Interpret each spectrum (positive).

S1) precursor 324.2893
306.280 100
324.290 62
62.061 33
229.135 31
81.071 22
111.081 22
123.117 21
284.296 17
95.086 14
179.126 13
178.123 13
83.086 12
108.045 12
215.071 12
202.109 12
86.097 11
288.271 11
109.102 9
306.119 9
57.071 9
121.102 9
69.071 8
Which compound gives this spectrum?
Tentatively the lipid NAE 18:2 (C20H37NO2, [M+H]+). Confidence 0.54. Eluted at 754 s.
Peaks: 57.071 = C4H9+ | 62.061 = C2H8NO+ | 69.071 = C5H9+ | 81.071 = C6H9+ | 83.086 = C6H11+ | 86.097 = C5H12N+ | 95.086 = C7H11+ | 108.045 = C6H6NO+ | 109.102 = C8H13+ | 111.081 = C7H11O+ | 121.102 = C9H13+ | 123.117 = C9H15+ | 178.123 = C11H16NO+ | 288.271 = C20H34N+ (2 H2O lost) | 306.280 = C20H36NO+ (H2O lost) | 324.290 = precursor

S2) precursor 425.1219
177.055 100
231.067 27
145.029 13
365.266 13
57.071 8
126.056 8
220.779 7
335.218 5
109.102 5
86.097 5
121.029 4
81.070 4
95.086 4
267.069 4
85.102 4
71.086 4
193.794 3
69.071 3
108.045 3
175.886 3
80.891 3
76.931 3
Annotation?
Fragments with one fitting formula: 126.056 C6H8NO2+, 109.102 C8H13+, 57.071 C4H9+. Candidate ion formulas, none certain: C18H22ClN4O6+, score 0.08. Eluted at 754 s.

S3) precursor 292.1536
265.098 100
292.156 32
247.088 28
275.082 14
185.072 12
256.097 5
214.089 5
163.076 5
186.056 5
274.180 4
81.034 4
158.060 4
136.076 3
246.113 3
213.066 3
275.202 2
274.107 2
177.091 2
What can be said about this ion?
Reads as metal adduct ion. Confidence 0.51. Eluted at 755 s.

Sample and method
Source given for the study: cereal vinegar sediment (food)
MS platform: Q Exactive HF-X
Study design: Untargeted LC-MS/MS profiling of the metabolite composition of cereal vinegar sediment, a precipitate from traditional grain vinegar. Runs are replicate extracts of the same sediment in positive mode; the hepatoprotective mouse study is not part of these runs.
Material: cereal vinegar sediment
Extract: 80% methanol
Method: positive mode, HSS T3, Q Exactive HF-X
Title: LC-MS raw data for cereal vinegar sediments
